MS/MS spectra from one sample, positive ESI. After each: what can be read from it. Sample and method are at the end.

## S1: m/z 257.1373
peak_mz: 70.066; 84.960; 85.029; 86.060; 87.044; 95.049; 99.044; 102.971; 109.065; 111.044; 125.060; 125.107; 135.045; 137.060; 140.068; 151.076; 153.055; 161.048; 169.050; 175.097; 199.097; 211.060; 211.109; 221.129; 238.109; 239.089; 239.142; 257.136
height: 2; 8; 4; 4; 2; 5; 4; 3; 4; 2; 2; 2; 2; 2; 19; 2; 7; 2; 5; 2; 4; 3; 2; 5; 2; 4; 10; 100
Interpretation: Fragments with one fitting formula: 87.044 C4H7O2+, 86.060 C4H8NO+, 85.029 C4H5O2+. No confident formula. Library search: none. RT = 0.5 min

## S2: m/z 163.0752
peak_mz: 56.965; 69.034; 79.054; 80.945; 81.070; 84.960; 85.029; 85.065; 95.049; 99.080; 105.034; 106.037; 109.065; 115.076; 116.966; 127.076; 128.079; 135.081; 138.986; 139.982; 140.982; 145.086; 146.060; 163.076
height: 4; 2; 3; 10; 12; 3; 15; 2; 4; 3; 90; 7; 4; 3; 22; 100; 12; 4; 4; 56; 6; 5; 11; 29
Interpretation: Neutral losses: C6H6 to 85.029. Ion C10H11O2+, likely [M+H]+ of C10H10O2; structure open. RT = 0.6 min

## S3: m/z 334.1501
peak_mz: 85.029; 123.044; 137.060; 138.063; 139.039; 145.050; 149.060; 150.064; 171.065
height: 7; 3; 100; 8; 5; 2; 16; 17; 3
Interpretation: Peaks explained: 149.060 C9H9O2+, 137.060 C8H9O2+. Likely 2-Hydroxy-4-(2-hydroxyethyl)phenyl-beta-D-glucopyranoside, OCCc1ccc(OC2OC(CO)C(O)C(O)C2O)c(O)c1 or a close isomer (C14H20O8, [M+NH4]+). Confidence 0.78. RT = 0.6 min

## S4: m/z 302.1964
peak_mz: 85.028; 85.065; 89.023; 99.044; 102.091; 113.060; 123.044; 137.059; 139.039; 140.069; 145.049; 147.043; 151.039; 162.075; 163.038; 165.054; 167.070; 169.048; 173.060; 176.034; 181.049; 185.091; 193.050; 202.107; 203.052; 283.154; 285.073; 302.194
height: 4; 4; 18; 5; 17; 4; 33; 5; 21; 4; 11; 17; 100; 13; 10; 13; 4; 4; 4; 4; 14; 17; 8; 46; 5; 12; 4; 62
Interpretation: Peaks explained: 202.107 C9H16NO4+, 151.039 C8H7O3+, 139.039 C7H7O3+, 123.044 C7H7O2+. Ion formula probably C15H28NO5+. Confidence 0.56. RT = 0.6 min.
Structure candidates for C15H27NO5 [M+H]+, most likely first: CC1(C)CC(O)CC(C)(C)N1CCOC(=O)CCC(=O)O: 0.22 | CC1(C)CC(O)CC(C)(C)N1CCOC(=O)CCOC=O: 0.08 | not listed: 0.70

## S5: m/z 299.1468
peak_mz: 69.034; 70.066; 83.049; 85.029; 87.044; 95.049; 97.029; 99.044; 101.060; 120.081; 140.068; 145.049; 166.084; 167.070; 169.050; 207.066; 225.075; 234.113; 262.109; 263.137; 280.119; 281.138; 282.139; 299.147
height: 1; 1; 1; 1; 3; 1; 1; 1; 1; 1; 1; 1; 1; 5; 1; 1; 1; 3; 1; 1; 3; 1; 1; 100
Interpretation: Neutral losses: H2O to 281.138. Fragments with one fitting formula: 87.044 C4H7O2+, 85.029 C4H5O2+, 70.066 C4H8N+. Commonly read as 70.066 (proline immonium), though other structures fit. No confident formula. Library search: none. RT = 0.6 min

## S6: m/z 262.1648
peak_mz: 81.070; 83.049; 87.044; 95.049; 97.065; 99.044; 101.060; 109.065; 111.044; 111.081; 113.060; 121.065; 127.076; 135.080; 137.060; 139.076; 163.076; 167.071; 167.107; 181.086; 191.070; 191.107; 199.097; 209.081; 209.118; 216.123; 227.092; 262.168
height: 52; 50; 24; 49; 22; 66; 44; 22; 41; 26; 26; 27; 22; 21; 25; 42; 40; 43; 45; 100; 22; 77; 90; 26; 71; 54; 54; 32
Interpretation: Neutral losses: C2H6O to 216.123. Ion formula probably C12H24NO5+. This scan alone may not settle the call. Confidence 0.77. RT = 0.6 min

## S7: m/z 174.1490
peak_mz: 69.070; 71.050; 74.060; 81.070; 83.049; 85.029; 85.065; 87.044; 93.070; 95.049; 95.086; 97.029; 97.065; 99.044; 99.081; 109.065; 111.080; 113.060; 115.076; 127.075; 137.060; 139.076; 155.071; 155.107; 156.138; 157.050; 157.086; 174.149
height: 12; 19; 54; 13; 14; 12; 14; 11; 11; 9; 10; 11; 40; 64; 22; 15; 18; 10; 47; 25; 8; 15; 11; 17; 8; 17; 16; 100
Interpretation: Neutral losses: H2O to 156.138, C3H9N to 115.076. Fragment formulas: 115.076 C6H11O2+, 99.081 C6H11O+, 97.065 C6H9O+, 74.060 C3H8NO+. Composition C9H20NO2+; not identified further. Confidence 0.99. RT = 0.6 min

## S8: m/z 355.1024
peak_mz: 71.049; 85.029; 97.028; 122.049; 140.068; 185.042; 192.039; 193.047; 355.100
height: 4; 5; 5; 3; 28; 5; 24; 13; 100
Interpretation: Ion C14H20NaO9+, likely [M+Na]+ of C14H20O9; structure open. Confidence 0.83. RT = 0.6 min.
Structure candidates for C14H20O9 [M+Na]+, most likely first: Leonuriside A, COc1cc(O)cc(OC)c1OC1OC(CO)C(O)C(O)C1O: 0.08 | Koaburaside, COc1cc(OC2OC(CO)C(O)C(O)C2O)cc(OC)c1O: 0.05 | not listed: 0.87

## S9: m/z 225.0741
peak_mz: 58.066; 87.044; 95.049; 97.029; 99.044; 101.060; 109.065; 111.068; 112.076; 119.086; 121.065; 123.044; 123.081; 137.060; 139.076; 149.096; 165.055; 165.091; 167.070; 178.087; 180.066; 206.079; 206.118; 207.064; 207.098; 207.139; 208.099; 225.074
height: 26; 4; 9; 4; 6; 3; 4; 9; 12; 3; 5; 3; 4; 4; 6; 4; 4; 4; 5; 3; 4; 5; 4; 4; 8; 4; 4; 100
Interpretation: Neutral losses: H2O to 207.064. Ion formula probably C9H14NaO5+. This scan alone may not settle the call. RT = 0.6 min

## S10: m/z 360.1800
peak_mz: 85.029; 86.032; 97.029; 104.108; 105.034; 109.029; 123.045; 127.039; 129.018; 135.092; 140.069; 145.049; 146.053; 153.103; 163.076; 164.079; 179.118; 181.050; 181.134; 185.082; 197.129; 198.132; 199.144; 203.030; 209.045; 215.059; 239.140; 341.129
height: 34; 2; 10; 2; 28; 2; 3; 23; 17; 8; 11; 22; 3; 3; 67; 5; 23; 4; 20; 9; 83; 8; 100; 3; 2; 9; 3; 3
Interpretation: Ion formula probably C20H26NO5+. Some main peaks are unassigned, so the spectrum may be mixed. RT = 0.6 min

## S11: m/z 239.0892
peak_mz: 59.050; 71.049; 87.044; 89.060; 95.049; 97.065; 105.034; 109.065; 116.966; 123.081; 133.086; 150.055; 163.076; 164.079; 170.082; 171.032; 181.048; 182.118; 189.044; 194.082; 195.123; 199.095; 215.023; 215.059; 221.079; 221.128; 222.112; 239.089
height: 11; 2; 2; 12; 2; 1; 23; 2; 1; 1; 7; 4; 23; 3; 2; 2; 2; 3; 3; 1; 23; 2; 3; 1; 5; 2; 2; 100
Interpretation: Neutral losses: H2O to 221.079. Ion formula probably C10H16NaO5+. This scan alone may not settle the call. Confidence 0.76. RT = 0.6 min

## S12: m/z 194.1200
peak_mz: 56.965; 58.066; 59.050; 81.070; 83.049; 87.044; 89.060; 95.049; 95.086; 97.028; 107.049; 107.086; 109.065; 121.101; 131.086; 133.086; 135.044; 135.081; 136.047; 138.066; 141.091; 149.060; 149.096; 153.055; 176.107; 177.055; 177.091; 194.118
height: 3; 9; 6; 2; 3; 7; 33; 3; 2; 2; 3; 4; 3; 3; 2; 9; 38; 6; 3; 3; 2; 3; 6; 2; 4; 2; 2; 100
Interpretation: Ion C11H16NO2+, likely [M+H]+ of C11H15NO2; structure open. Confidence 0.83. RT = 0.6 min

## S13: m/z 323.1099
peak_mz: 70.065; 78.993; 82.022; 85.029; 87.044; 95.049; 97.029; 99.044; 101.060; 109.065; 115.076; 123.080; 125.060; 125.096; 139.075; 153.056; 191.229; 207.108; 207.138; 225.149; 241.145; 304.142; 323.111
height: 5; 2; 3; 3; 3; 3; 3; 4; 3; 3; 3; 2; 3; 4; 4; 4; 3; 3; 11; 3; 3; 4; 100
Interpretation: Fragments with one fitting formula: 153.056 C8H9O3+, 85.029 C4H5O2+, 70.065 C4H8N+. Commonly read as 70.065 (proline immonium), though other structures fit. No confident formula. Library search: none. RT = 0.6 min

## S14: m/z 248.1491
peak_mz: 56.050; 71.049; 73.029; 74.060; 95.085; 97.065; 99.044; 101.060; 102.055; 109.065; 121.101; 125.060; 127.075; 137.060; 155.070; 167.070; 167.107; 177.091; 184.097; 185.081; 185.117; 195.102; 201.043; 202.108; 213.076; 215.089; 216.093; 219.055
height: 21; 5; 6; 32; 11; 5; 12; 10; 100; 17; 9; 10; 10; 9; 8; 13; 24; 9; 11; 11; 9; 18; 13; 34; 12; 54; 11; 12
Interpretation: Neutral losses: C2H6O to 202.108. Ion formula probably C11H22NO5+. Confidence 0.59. RT = 0.6 min

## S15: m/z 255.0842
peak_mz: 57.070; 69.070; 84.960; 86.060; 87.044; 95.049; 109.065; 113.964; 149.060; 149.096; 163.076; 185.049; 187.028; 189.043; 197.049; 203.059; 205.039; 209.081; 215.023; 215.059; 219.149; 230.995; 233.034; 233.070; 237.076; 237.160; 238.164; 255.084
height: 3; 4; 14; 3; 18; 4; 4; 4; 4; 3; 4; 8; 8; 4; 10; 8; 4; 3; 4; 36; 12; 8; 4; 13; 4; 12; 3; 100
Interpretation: Composition C10H16NaO6+; not identified further. This scan alone may not settle the call. RT = 0.6 min

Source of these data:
Source: Homo sapiens
Instrument: Q Exactive
Sample: method: C18 reverse phase, positive ESI, Q Exactive; extract: ethanol-water (9:1); time: day 8; material: arm skin swab
Repository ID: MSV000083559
